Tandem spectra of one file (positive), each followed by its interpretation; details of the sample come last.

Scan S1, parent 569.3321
71.0858   0.35 <C5H11+>
81.0337   0.14 <C5H5O+>
81.0699   0.06 <C6H9+>
83.0856   0.05 <C6H11+>
95.0855   0.07 <C7H11+>
99.0804   0.43 <C6H11O+>
109.0284   1.00 <C6H5O2+>
109.1012   0.09 <C8H13+>
123.1166   0.06 <C9H15+>
127.0389   0.91 <C6H7O3+>
133.1002   0.05 <C10H13+>
169.0497   0.34 <C8H9O4+>
189.1635   0.09 <C14H21+>
506.2065   0.04
Call: Best ion formula, uncertain: C30H49O10+. (p = 0.77). RT 768 s.

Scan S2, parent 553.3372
67.0548   0.04 <C5H7+>
69.0703   0.08 <C5H9+>
71.0858   0.20 <C5H11+>
81.0338   0.09 <C5H5O+>
81.0700   0.06 <C6H9+>
83.0855   0.08 <C6H11+>
93.0700   0.05 <C7H9+>
95.0856   0.11 <C7H11+>
97.0285   0.06 <C5H5O2+>
99.0804   0.19 <C6H11O+>
109.0283   0.94 <C6H5O2+>
121.1013   0.07 <C9H13+>
127.0389   1.00 <C6H7O3+>
135.1161   0.04 <C10H15+>
169.0493   0.33 <C8H9O4+>
179.1645   0.04
209.1898   0.05 <C14H25O+>
222.8740   0.04
280.1410   0.04
Call: Best ion formula, uncertain: C30H49O9+. (p = 0.71). RT 731 s.

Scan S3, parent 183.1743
55.0547   0.10 <C4H7+>
57.0704   1.00 <C4H9+>
67.0546   0.15 <C5H7+>
69.0702   0.04 <C5H9+>
71.0858   0.41 <C5H11+>
81.0700   0.14 <C6H9+>
83.0855   0.05 <C6H11+>
85.1012   0.17 <C6H13+>
95.0854   0.32 <C7H11+>
109.1011   0.12 <C8H13+>
Call: Likely Dodecanoic acid, CCCCCCCCCCCC(=O)O or a close isomer (C12H24O2, [M+H-H2O]+). Class: Fatty Acyls. (p = 0.72). RT 759 s.
Candidates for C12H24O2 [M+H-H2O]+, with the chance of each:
Dodecanoic acid, CCCCCCCCCCCC(=O)O (72%)
not listed (28%)

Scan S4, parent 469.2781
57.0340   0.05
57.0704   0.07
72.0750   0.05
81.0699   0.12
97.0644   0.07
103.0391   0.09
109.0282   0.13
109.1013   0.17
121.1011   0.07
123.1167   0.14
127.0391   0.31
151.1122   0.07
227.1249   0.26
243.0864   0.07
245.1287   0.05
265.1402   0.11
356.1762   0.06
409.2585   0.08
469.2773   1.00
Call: Low-mass fragments fit 151.1122 C10H15O+, 127.0391 C6H7O3+, 123.1167 C9H15+, 121.1011 C9H13+, 109.1013 C8H13+, 109.0282 C6H5O2+, 103.0391 C4H7O3+, 97.0644 C6H9O+, 81.0699 C6H9+, 57.0704 C4H9+, 57.0340 C3H5O+. Tentative formulas, best first: C23H42NaO8+ (score 0.11, explains 88%). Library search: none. RT 750 s.

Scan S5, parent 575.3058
57.0703   0.26 <C4H9+>
69.0338   1.00 <C4H5O+>
71.0859   0.16 <C5H11+>
81.0337   0.36 <C5H5O+>
81.0699   0.08 <C6H9+>
83.0858   0.07 <C6H11+>
85.0284   0.07 <C4H5O2+>
85.1013   0.10 <C6H13+>
87.0442   0.84 <C4H7O2+>
95.0855   0.17 <C7H11+>
105.0545   0.25 <C4H9O3+>
109.0284   0.44 <C6H5O2+>
109.1011   0.14 <C8H13+>
115.0389   0.50 <C5H7O3+>
127.0388   0.35 <C6H7O3+>
129.0544   0.09 <C6H9O3+>
133.0496   0.28 <C5H9O4+>
147.0652   0.08 <C6H11O4+>
169.0497   0.07 <C8H9O4+>
183.1749   0.08 <C12H23O+>
195.0654   0.13 <C10H11O4+>
213.0765   0.09 <C10H13O5+>
Call: Best ion formula, uncertain: C28H47O12+. (p = 0.80). RT 756 s.

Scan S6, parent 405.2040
57.0198   0.01
64.9776   0.02
185.0207   0.02 <C9H6NaO3+>
195.8725   0.02
198.0288   0.04 <C10H7NaO3+•>
252.0755   0.05 <C14H13NaO3+•>
253.0837   0.25 <C14H14NaO3+>
277.0829   0.04 <C16H14NaO3+>
319.1287   0.03
336.1325   0.08 <C19H21NaO4+•>
337.1410   0.30 <C19H22NaO4+>
399.8579   0.02
405.2036   1.00 <C24H30NaO4+ (precursor)>
Call: Best ion formula, uncertain: C24H30NaO4+. (p = 0.74). RT 746 s.

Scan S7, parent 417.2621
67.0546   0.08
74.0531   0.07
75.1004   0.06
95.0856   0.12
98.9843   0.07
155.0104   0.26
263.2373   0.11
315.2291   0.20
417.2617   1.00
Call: Low-mass fragments fit 95.0856 C7H11+, 67.0546 C5H7+. Tentative formulas, best first: C23H38NaO5+ (score 0.09, explains 81%). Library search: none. RT 730 s.

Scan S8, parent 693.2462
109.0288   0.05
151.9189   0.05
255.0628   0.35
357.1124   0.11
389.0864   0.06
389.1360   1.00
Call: Low-mass fragments fit 109.0288 C6H5O2+. Tentative formulas, best first: C37H42O11P+ (score 0.11, explains 85%). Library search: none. RT 718 s.

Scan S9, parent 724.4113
71.0494   0.10 <C4H7O+>
81.0337   0.06 <C5H5O+>
97.0286   0.05 <C5H5O2+>
109.0285   1.00 <C6H5O2+>
127.0390   0.32 <C6H7O3+>
139.0391   0.07 <C7H7O3+>
169.0497   0.28 <C8H9O4+>
287.2213   0.09 <C16H31O4+>
Call: Best ion formula, uncertain: C34H62NO15+. (p = 0.56). RT 715 s.
Candidates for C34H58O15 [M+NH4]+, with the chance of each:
CC(=O)OCC1OC(OC2C(OC(C)CCCCCCC=CCCCCCCCC(=O)O)OC(COC(C)=O)C(O)C2O)C(O)C(O)C1O (13%)
CC(=O)OCC1OC(OC2C(OC(C)CCCCCCC=CCCCCCCCC(=O)O)OC(CO)C(O)C2OC(C)=O)C(O)C(O)C1O (4%)
not listed (83%)

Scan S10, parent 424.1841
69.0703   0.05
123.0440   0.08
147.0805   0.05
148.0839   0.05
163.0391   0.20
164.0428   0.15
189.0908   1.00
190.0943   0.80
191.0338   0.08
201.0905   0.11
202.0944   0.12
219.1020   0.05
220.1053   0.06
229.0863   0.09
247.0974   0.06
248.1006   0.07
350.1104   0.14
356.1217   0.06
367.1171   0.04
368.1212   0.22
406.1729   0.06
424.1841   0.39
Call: Losses from the precursor: C4H8 to 368.1212. Low-mass fragments fit 123.0440 C7H7O2+. Tentative formulas, best first: C16H31N3O8P+ (score 0.25, explains 100%); C21H27N3NaO5+ (score 0.19, explains 100%). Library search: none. RT 736 s.

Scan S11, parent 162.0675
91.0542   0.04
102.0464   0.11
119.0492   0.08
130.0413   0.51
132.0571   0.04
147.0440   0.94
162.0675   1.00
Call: Losses from the precursor: CH4O to 130.0413, C2H4O2 to 102.0464. No confident formula. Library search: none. RT 734 s.

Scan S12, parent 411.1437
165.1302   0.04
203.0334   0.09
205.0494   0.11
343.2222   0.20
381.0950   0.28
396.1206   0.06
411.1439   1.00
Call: Likely formula C23H22O7 ([M+H]+, ion C23H23O7+). RT 771 s.

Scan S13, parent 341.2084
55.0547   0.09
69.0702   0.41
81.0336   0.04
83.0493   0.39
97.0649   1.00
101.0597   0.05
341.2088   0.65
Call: Low-mass fragments fit 97.0649 C6H9O+, 83.0493 C5H7O+, 69.0702 C5H9+, 55.0547 C4H7+. Tentative formulas, best first: C15H34O6P+ (score 0.47, explains 89%); C17H29N2O5+ (score 0.26, explains 89%); C20H30NaO3+ (score 0.11, explains 89%). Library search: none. RT 712 s.

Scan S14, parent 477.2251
60.9051   0.03
76.8913   0.03
99.1032   0.04
164.0801   0.05
175.1087   0.20 <C10H16NaO+>
185.0214   0.23 <C9H6NaO3+>
242.2251   0.04
247.1306   0.37 <C13H20NaO3+>
270.2374   0.04
315.1934   0.11 <C18H28NaO3+>
318.3088   0.04
403.1860   0.18
477.2255   1.00 <C27H34NaO6+ (precursor)>
Call: Best ion formula, uncertain: C27H34NaO6+. (p = 0.56). RT 726 s.

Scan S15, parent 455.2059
69.0702   0.17 <C5H9+>
81.0336   0.05 <C5H5O+>
109.0277   0.04 <C6H5O2+>
127.0393   0.06 <C6H7O3+>
137.0595   0.36 <C8H9O2+>
163.0389   0.55 <C9H7O3+>
163.0754   0.07 <C10H11O2+>
203.1065   0.04 <C13H15O2+>
205.1224   1.00 <C13H17O2+>
217.0860   0.08 <C13H13O3+>
235.0967   0.24 <C13H15O4+>
263.0925   0.06
387.1443   0.25 <C21H23O7+>
455.2063   0.51 <C26H31O7+ (precursor)>
Call: Likely formula C26H30O7 ([M+H]+, ion C26H31O7+). (p = 0.78). RT 736 s.

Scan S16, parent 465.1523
57.0704   0.05 <C4H9+>
85.0650   0.05 <C5H9O+>
175.0384   0.09 <C10H7O3+>
183.8672   0.06
201.1412   0.06
217.0852   0.06 <C13H13O3+>
227.0698   0.39 <C14H11O3+>
245.0809   1.00 <C14H13O4+>
289.1413   0.06
329.1382   0.16 <C19H21O5+>
351.1198   0.13 <C19H20NaO5+>
420.0577   0.06
465.1532   0.09 <C24H26NaO8+ (precursor)>
Call: Best ion formula, uncertain: C24H26NaO8+. Class: Coumarins and derivatives. (p = 0.80). RT 760 s.

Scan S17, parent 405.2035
251.0683   0.07 <C14H12NaO3+>
252.0751   0.04
253.0833   0.89 <C14H14NaO3+>
337.1414   0.30 <C19H22NaO4+>
405.2055   1.00 <C24H30NaO4+ (precursor)>
Call: Best ion formula, uncertain: C24H30NaO4+. (p = 0.74). RT 770 s.

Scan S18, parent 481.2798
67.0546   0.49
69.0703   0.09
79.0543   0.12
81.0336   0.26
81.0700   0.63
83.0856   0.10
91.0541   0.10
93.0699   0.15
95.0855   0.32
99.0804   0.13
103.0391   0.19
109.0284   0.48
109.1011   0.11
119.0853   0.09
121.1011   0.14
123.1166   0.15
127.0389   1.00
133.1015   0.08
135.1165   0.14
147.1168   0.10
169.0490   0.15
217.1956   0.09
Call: Tentative formulas, best first: C26H41O8+ (score 0.85, explains 100%). If C26H41O8+: fragment formulas: 217.1956 C16H25+, 169.0490 C8H9O4+, 147.1168 C11H15+, 135.1165 C10H15+, 133.1015 C10H13+, 127.0389 C6H7O3+, 123.1166 C9H15+, 121.1011 C9H13+, 119.0853 C9H11+, 109.1011 C8H13+, 109.0284 C6H5O2+, 103.0391 C4H7O3+, 99.0804 C6H11O+, 95.0855 C7H11+, 93.0699 C7H9+, 91.0541 C7H7+, 83.0856 C6H11+, 81.0700 C6H9+, 81.0336 C5H5O+, 79.0543 C6H7+, 69.0703 C5H9+, 67.0546 C5H7+. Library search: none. RT 743 s.

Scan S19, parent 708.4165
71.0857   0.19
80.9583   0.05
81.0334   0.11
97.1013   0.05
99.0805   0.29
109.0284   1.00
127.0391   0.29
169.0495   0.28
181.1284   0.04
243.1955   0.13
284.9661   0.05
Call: Tentative formulas, best first: C34H62NO14+ (score 0.66, explains 83%). The first would be C34H58O14 as [M+NH4]+. If C34H62NO14+: fragments: 243.1955 C14H27O3+, 169.0495 C8H9O4+, 127.0391 C6H7O3+, 109.0284 C6H5O2+, 99.0805 C6H11O+, 97.1013 C7H13+, 81.0334 C5H5O+, 71.0857 C5H11+. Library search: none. RT 769 s.

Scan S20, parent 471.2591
57.0704   0.16 <C4H9+>
71.0858   0.08 <C5H11+>
81.0336   0.11 <C5H5O+>
81.0701   0.06 <C6H9+>
85.1013   0.08 <C6H13+>
95.0856   0.15 <C7H11+>
109.0284   0.65 <C6H5O2+>
109.1010   0.08 <C8H13+>
127.0389   1.00 <C6H7O3+>
169.0495   0.25 <C8H9O4+>
183.1744   0.06 <C12H23O+>
Call: Best ion formula, uncertain: C24H39O9+. (p = 0.84). RT 754 s.

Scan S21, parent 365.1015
175.0397   0.09 <C10H7O3+>
176.8626   0.06
191.9011   0.06
199.0759   0.07 <C13H11O2+>
231.0643   0.08 <C13H11O4+>
261.1523   0.07
273.0755   0.55 <C15H13O5+>
295.0960   0.11 <C18H15O4+>
296.7142   0.08
319.0981   0.08
337.1069   1.00 <C20H17O5+>
342.0994   0.08
351.1068   0.09
365.1010   0.49 <C21H17O6+ (precursor)>
Call: Best ion formula, uncertain: C21H17O6+. (p = 0.76). RT 717 s.

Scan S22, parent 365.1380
99.0805   0.05 <C6H11O+>
175.0387   0.20 <C10H7O3+>
251.0708   0.05 <C16H11O3+>
253.0857   0.04 <C16H13O3+>
279.0652   0.07 <C17H11O4+>
281.0801   0.05 <C17H13O4+>
299.1523   0.13
309.0757   1.00 <C18H13O5+>
365.1397   0.32 <C22H21O5+ (precursor)>
Call: Likely formula C22H20O5 ([M+H]+, ion C22H21O5+). (p = 0.78). RT 769 s.
Candidates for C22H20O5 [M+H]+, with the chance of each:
COc1c(CC=C(C)C)c(O)cc2oc(=O)c3c(c12)Cc1cc(O)ccc1-3 (20%)
CC(C)=CCc1c(O)cc2oc(C=Cc3ccc(O)cc3)cc(=O)c2c1O (8%)
CC(C)=CCc1c(O)cc(O)c2c(=O)cc(C=Cc3ccc(O)cc3)oc12 (6%)
not listed (66%)

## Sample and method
Acquired on: Q Exactive
Preparation in this study: Natural product library plates analysed by LC-MS/MS, Q Exactive, positive ionisation mode.
Sample: method: Q Exactive, positive mode; material: natural product library plate
Project: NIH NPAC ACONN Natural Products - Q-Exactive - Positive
